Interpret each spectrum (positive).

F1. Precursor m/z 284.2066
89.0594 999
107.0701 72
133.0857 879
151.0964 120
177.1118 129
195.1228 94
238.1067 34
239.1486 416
[M+NH4]+ of C12H26O6; best candidate, uncertain: 3,6,9,12,15-Pentaoxaheptadecan-1-ol, CCOCCOCCOCCOCCOCCO. Class: Organooxygen compounds. Confidence 0.54. Elutes at 2.8 min.
Peak formulas, by exact mass: 89.0594 C4H9O2+ (loss of C8H21NO4); 107.0701 C4H11O3+ (loss of C8H19NO3); 133.0857 C6H13O3+ (loss of C6H17NO3); 151.0964 C6H15O4+ (loss of C6H15NO2); 195.1228 C8H19O5+ (loss of C4H11NO); 239.1486 C10H23O6+ (loss of C2H7N)
Possible structures for C12H26O6 [M+NH4]+ (probability): 3,6,9,12,15-Pentaoxaheptadecan-1-ol, CCOCCOCCOCCOCCOCCO 0.54; something else 0.46

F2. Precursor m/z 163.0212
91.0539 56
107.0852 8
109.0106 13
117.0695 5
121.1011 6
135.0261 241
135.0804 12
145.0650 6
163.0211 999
Ion formula probably C9H7OS+. Confidence 0.64. Elutes at 3.0 min.
Peak formulas, by exact mass: 91.0539 C7H7+ (loss of C2OS); 109.0106 C6H5S+ (loss of C3H2O); 135.0261 C8H7S+ (loss of CO); 163.0211 precursor

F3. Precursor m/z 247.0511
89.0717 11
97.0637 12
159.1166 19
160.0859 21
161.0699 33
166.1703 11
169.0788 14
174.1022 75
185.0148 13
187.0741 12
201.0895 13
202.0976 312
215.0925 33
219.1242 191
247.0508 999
No annotation. Elutes at 3.0 min.

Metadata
Source given for the study: environmental samples
Mass spectrometer: Q Exactive
Study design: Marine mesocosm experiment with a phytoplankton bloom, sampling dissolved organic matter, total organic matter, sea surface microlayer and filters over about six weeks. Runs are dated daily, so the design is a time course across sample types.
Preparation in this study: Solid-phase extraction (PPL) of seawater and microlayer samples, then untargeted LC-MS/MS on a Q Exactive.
Material: sea surface microlayer
Extract: solid-phase extraction (PPL)
Setting: seaspray mesocosm
Dataset: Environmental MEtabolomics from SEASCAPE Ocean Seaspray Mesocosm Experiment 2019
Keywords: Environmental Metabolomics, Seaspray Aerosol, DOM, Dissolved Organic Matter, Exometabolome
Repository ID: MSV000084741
